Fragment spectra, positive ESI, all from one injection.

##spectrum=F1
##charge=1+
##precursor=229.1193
#1 229.1198	100 "C13H18NaO2+ (precursor)"
#2 188.0923	70
#3 148.0866	68
#4 95.0858	63 "C7H11+"
#5 147.0666	59
#6 187.0981	54
#7 81.0704	45 "C6H9+"
#8 67.0548	43 "C5H7+"
#9 110.0715	37
#10 106.0401	35
#11 146.0712	34
#12 161.0825	33
#13 109.1015	33 "C8H13+"
#14 91.0545	33 "C7H7+"
#15 55.0550	31 "C4H7+"
#16 79.0547	30 "C6H7+"
#17 149.0822	29
#18 122.0714	29
#19 69.0706	29 "C5H9+"
#20 105.0702	26 "C8H9+"
#21 107.0608	26
#22 134.0716	25
#23 81.0451	25
#24 57.0706	24 "C4H9+"
#25 83.0861	24 "C6H11+"
#26 95.0607	23
#27 227.1045	23
#28 93.0702	22 "C7H9+"
ID: Ion formula probably C13H18NaO2+. Another ion of the same compound would help confirm this. Eluted at 321 s.

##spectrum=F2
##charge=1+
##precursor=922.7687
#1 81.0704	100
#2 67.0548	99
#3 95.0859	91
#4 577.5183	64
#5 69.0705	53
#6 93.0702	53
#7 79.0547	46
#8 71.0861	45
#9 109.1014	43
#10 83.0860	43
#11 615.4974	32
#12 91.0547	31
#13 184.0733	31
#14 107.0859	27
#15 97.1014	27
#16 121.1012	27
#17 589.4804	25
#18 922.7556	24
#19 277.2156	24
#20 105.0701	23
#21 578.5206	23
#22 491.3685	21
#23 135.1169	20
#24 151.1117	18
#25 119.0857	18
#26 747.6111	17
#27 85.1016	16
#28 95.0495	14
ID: Low-mass fragments fit 135.1169 C10H15+, 121.1012 C9H13+, 119.0857 C9H11+, 109.1014 C8H13+, 107.0859 C8H11+, 105.0701 C8H9+, 97.1014 C7H13+, 95.0859 C7H11+, 95.0495 C6H7O+, 93.0702 C7H9+, 91.0547 C7H7+, 85.1016 C6H13+, 83.0860 C6H11+, 81.0704 C6H9+, 79.0547 C6H7+, 71.0861 C5H11+, 69.0705 C5H9+, 67.0548 C5H7+. Eluted at 324 s.

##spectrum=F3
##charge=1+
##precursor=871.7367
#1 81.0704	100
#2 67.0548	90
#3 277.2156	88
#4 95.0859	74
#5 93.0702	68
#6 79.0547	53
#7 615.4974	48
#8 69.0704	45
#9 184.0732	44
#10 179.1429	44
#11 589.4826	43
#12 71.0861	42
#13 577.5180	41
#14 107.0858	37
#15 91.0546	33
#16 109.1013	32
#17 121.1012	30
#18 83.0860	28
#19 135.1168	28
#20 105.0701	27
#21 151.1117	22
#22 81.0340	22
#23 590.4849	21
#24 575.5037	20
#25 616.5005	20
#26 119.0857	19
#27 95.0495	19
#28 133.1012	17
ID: Low-mass fragments fit 135.1168 C10H15+, 133.1012 C10H13+, 121.1012 C9H13+, 119.0857 C9H11+, 109.1013 C8H13+, 107.0858 C8H11+, 105.0701 C8H9+, 95.0859 C7H11+, 95.0495 C6H7O+, 93.0702 C7H9+, 91.0546 C7H7+, 83.0860 C6H11+, 81.0704 C6H9+, 81.0340 C5H5O+, 79.0547 C6H7+, 71.0861 C5H11+, 69.0704 C5H9+, 67.0548 C5H7+. Eluted at 319 s.

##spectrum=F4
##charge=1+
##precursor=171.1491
#1 171.1491	100 "C9H19N2O+ (precursor)"
#2 72.0450	84 "C3H6NO+ (C6H13N lost)"
#3 89.0713	71 "C3H9N2O+ (C6H10 lost)"
#4 93.0577	42 "C6H7N+•"
#5 124.0870	33
#6 92.0498	32 "C6H6N+ (C3H13NO lost)"
#7 98.0717	28
#8 83.0860	26 "C6H11+ (C3H8N2O lost)"
#9 59.0611	24 "C2H7N2+"
#10 55.0549	23 "C4H7+"
#11 84.0449	18 "C4H6NO+ (C5H13N lost)"
#12 83.0608	17 "C4H7N2+ (C5H12O lost)"
#13 95.0860	16 "C7H11+ (C2H8N2O lost)"
#14 69.0705	14 "C5H9+"
#15 56.0502	13 "C3H6N+"
#16 125.0710	12
#17 132.0556	12
#18 67.0549	11 "C5H7+"
#19 111.0918	11 "C6H11N2+ (C3H8O lost)"
#20 72.0814	11 "C4H10N+ (C5H9NO lost)"
#21 70.0657	10 "C4H8N+"
#22 100.1123	10 "C6H14N+ (C3H5NO lost)"
#23 81.0703	10 "C6H9+ (C3H10N2O lost)"
#24 97.0763	8 "C5H9N2+ (C4H10O lost)"
#25 97.0652	8 "C6H9O+ (C3H10N2 lost)"
#26 91.0294	8
#27 126.1025	8
#28 109.1015	8 "C8H13+ (CH6N2O lost)"
ID: Likely formula C9H18N2O ([M+H]+, ion C9H19N2O+). Eluted at 324 s.

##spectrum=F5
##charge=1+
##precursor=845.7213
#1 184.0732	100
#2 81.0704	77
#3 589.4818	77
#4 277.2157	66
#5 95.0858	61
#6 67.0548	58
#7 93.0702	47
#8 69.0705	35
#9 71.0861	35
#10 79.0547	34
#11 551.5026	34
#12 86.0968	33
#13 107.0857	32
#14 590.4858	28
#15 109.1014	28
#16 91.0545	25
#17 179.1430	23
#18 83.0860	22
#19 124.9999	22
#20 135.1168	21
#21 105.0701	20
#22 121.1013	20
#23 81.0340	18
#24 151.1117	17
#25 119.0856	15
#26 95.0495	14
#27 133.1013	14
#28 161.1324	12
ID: Low-mass fragments fit 161.1324 C12H17+, 135.1168 C10H15+, 133.1013 C10H13+, 121.1013 C9H13+, 119.0856 C9H11+, 109.1014 C8H13+, 107.0857 C8H11+, 105.0701 C8H9+, 95.0858 C7H11+, 95.0495 C6H7O+, 93.0702 C7H9+, 91.0545 C7H7+, 86.0968 C5H12N+, 83.0860 C6H11+, 81.0704 C6H9+, 81.0340 C5H5O+, 79.0547 C6H7+, 71.0861 C5H11+, 69.0705 C5H9+, 67.0548 C5H7+. Eluted at 318 s.

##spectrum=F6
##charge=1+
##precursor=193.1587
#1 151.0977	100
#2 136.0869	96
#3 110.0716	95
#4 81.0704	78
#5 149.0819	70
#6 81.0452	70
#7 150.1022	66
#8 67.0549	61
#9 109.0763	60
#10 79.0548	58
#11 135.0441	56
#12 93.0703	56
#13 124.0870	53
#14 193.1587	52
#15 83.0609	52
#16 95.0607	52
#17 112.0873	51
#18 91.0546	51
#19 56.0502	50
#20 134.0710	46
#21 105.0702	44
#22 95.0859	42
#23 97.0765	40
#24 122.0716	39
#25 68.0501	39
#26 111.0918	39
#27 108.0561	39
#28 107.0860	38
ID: Low-mass fragments fit 150.1022 C8H12N3+, 136.0869 C7H10N3+, 124.0870 C6H10N3+, 122.0716 C6H8N3+, 107.0860 C8H11+, 105.0702 C8H9+, 95.0859 C7H11+, 93.0703 C7H9+, 91.0546 C7H7+, 81.0704 C6H9+, 79.0548 C6H7+, 67.0549 C5H7+. Eluted at 321 s.

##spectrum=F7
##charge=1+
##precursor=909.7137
#1 909.7127	100 "C55H98NaO8+ (precursor)"
#2 81.0704	58 "C6H9+"
#3 67.0549	58 "C5H7+"
#4 95.0859	53 "C7H11+"
#5 93.0703	31 "C7H9+"
#6 69.0705	26 "C5H9+"
#7 71.0861	26 "C5H11+"
#8 79.0548	26 "C6H7+"
#9 109.1014	23 "C8H13+"
#10 83.0859	21 "C6H11+"
#11 907.6940	18
#12 91.0540	16 "C7H7+"
#13 335.2188	16 "C18H32NaO4+"
#14 107.0857	16 "C8H11+"
#15 277.2153	14 "C16H30NaO2+"
#16 105.0701	14 "C8H9+"
#17 184.0733	14
#18 73.0474	13
#19 97.1015	13 "C7H13+"
#20 85.1017	12 "C6H13+"
#21 121.1012	12 "C9H13+"
#22 577.5184	11
#23 579.5303	11
#24 135.1170	10 "C10H15+"
#25 578.5235	10
#26 119.0858	9 "C9H11+"
#27 590.4855	9
#28 95.0496	9 "C6H7O+"
ID: Ion formula probably C55H98NaO8+. Eluted at 319 s.

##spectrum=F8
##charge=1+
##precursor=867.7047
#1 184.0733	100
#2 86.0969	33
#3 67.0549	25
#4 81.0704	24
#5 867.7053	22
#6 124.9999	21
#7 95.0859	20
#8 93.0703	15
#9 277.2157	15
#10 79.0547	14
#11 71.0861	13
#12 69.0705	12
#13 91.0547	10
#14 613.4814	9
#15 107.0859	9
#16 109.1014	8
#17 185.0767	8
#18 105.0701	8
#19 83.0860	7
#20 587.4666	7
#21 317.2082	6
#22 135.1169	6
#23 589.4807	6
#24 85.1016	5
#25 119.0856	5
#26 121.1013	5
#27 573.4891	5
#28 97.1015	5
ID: Low-mass fragments fit 135.1169 C10H15+, 121.1013 C9H13+, 119.0856 C9H11+, 109.1014 C8H13+, 107.0859 C8H11+, 105.0701 C8H9+, 95.0859 C7H11+, 93.0703 C7H9+, 91.0547 C7H7+, 86.0969 C5H12N+, 85.1016 C6H13+, 83.0860 C6H11+, 81.0704 C6H9+, 79.0547 C6H7+, 71.0861 C5H11+, 69.0705 C5H9+, 67.0549 C5H7+. Eluted at 322 s.

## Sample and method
Species: Mus musculus
Acquired on: Q Exactive
Study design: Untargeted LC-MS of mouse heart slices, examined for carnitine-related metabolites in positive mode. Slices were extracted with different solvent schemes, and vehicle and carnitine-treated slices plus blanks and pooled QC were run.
Run details: material: heart slices; method: C8 column, positive mode, Q Exactive; extract: methanol-water (1:1); latitude and longitude as deposited: 35.19 N, 97.44 W
Title: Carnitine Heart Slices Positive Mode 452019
